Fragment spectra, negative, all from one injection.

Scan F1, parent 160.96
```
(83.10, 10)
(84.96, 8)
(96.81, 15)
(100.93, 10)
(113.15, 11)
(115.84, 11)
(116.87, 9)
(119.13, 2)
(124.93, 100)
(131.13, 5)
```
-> Ion formula probably C6H3Cl2O-. This spectrum alone may not be enough to confirm it. Retention 2624 s. Collision energy 35.

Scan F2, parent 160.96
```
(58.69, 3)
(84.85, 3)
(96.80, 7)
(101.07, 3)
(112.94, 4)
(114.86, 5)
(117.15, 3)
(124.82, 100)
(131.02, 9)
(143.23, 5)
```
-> Ion formula probably C6H3Cl2O-. This spectrum alone may not be enough to confirm it. Retention 2632 s. Collision energy 35.

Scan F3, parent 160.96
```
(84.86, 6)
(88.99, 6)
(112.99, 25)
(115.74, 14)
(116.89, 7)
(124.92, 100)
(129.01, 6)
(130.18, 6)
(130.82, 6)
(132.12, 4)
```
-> Ion formula probably C6H3Cl2O-. This spectrum alone may not be enough to confirm it. Retention 2513 s. Collision energy 35.

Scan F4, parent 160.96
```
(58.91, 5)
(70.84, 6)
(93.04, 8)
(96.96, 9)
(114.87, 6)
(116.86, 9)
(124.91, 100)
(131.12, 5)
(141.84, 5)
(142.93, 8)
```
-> Ion formula probably C6H3Cl2O-. This spectrum alone may not be enough to confirm it. Retention 2472 s. Collision energy 35.

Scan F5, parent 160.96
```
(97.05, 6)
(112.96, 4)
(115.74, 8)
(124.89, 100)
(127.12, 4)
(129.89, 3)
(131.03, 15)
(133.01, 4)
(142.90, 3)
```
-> Ion formula probably C6H3Cl2O-. This spectrum alone may not be enough to confirm it. Retention 2516 s. Collision energy 35.

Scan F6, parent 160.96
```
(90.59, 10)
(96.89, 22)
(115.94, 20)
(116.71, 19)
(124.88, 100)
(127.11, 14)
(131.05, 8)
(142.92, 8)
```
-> Ion formula probably C6H3Cl2O-. This spectrum alone may not be enough to confirm it. Retention 2615 s. Collision energy 35.

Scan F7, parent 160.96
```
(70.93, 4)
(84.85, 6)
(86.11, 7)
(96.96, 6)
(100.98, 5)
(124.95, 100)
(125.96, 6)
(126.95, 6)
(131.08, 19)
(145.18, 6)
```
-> Ion formula probably C6H3Cl2O-. This spectrum alone may not be enough to confirm it. Retention 2654 s. Collision energy 35.

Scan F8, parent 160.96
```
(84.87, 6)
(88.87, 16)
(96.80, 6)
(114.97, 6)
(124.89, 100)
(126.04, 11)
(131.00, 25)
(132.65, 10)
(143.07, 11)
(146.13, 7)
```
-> Ion formula probably C6H3Cl2O-. This spectrum alone may not be enough to confirm it. Retention 2363 s. Collision energy 35.

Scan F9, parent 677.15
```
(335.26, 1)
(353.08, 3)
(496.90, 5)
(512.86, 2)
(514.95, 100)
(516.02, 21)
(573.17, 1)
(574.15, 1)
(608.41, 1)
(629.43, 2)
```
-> Ion formula probably C34H29O15-. This spectrum alone may not be enough to confirm it. Retention 2569 s. Collision energy 35.

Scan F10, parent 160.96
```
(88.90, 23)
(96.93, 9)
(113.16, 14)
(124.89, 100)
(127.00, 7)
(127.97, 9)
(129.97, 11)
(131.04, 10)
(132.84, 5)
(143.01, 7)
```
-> Ion formula probably C6H3Cl2O-. This spectrum alone may not be enough to confirm it. Retention 2404 s. Collision energy 35.

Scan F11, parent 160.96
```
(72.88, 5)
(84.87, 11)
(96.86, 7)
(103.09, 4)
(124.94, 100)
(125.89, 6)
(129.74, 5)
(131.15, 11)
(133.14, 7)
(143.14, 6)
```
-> Ion formula probably C6H3Cl2O-. This spectrum alone may not be enough to confirm it. Retention 2451 s. Collision energy 35.

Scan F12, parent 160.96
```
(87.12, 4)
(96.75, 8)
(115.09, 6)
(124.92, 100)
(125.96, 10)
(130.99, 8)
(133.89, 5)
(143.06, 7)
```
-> Ion formula probably C6H3Cl2O-. This spectrum alone may not be enough to confirm it. Retention 2642 s. Collision energy 35.

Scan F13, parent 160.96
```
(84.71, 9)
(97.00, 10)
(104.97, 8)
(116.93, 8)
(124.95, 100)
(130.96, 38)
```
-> Ion formula probably C6H3Cl2O-. This spectrum alone may not be enough to confirm it. Retention 2572 s. Collision energy 35.

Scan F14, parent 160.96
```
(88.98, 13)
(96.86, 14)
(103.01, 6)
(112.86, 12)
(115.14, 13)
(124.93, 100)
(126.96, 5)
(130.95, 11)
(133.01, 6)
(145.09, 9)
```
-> Ion formula probably C6H3Cl2O-. This spectrum alone may not be enough to confirm it. Retention 2707 s. Collision energy 35.

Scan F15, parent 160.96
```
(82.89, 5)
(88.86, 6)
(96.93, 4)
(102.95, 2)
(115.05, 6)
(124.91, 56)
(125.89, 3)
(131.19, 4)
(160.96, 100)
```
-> Ion formula probably C6H3Cl2O-. This spectrum alone may not be enough to confirm it. Retention 2629 s. Collision energy 35.

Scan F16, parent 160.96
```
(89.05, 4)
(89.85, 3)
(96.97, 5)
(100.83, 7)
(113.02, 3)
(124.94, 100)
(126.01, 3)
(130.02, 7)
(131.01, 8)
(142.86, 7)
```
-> Ion formula probably C6H3Cl2O-. This spectrum alone may not be enough to confirm it. Retention 2454 s. Collision energy 35.

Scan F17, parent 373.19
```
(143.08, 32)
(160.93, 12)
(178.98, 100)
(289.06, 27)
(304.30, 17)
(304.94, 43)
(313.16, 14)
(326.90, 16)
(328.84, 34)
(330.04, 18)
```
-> Ion formula probably C18H29O8-. This spectrum alone may not be enough to confirm it. Retention 1752 s. Collision energy 35.

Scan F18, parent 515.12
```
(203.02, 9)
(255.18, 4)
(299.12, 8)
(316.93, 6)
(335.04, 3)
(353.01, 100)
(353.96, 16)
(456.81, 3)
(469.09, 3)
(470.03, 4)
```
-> Ion formula probably C25H23O12-. This spectrum alone may not be enough to confirm it. Retention 2034 s. Collision energy 35.

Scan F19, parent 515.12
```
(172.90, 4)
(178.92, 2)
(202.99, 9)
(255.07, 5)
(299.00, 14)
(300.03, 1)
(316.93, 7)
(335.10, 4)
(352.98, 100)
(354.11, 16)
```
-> Ion formula probably C25H23O12-. This spectrum alone may not be enough to confirm it. Retention 2101 s. Collision energy 35.

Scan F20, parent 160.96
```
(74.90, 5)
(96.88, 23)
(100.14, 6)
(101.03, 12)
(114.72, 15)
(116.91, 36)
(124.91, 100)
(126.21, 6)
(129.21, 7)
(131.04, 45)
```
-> Ion formula probably C6H3Cl2O-. This spectrum alone may not be enough to confirm it. Retention 2410 s. Collision energy 35.

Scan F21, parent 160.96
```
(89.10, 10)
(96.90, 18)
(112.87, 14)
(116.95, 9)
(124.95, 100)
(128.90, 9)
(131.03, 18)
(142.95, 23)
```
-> Ion formula probably C6H3Cl2O-. This spectrum alone may not be enough to confirm it. Retention 2361 s. Collision energy 35.

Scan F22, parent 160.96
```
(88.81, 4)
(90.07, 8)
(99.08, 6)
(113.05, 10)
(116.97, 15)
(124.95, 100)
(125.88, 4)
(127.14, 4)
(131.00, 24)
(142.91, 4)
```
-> Ion formula probably C6H3Cl2O-. This spectrum alone may not be enough to confirm it. Retention 2593 s. Collision energy 35.

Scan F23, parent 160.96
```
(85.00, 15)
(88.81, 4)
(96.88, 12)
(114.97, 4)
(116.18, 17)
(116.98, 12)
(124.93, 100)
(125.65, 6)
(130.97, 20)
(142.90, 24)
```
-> Ion formula probably C6H3Cl2O-. This spectrum alone may not be enough to confirm it. Retention 2602 s. Collision energy 35.

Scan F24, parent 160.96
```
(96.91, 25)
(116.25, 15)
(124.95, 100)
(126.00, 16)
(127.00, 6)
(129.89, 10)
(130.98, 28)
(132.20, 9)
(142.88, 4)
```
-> Ion formula probably C6H3Cl2O-. This spectrum alone may not be enough to confirm it. Retention 2519 s. Collision energy 35.

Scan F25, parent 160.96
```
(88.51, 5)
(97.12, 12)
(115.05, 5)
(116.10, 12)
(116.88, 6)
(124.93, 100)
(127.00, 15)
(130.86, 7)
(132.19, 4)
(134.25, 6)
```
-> Ion formula probably C6H3Cl2O-. This spectrum alone may not be enough to confirm it. Retention 2669 s. Collision energy 35.

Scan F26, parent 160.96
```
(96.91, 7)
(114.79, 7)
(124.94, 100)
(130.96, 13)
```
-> Ion formula probably C6H3Cl2O-. This spectrum alone may not be enough to confirm it. Retention 2481 s. Collision energy 35.

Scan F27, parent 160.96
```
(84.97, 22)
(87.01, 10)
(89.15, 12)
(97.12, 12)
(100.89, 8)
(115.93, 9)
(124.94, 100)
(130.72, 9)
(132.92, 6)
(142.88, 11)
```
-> Ion formula probably C6H3Cl2O-. This spectrum alone may not be enough to confirm it. Retention 2652 s. Collision energy 35.

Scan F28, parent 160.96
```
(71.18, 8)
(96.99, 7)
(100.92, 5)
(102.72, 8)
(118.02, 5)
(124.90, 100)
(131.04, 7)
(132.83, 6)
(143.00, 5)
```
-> Ion formula probably C6H3Cl2O-. This spectrum alone may not be enough to confirm it. Retention 2494 s. Collision energy 35.

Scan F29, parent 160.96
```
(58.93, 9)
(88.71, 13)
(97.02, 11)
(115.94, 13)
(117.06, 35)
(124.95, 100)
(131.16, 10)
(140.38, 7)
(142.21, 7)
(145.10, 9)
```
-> Ion formula probably C6H3Cl2O-. This spectrum alone may not be enough to confirm it. Retention 2589 s. Collision energy 35.

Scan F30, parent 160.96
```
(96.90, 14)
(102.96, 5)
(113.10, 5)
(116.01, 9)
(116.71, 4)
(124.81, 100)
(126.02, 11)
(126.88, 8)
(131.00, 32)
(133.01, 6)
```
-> Ion formula probably C6H3Cl2O-. This spectrum alone may not be enough to confirm it. Retention 2458 s. Collision energy 35.
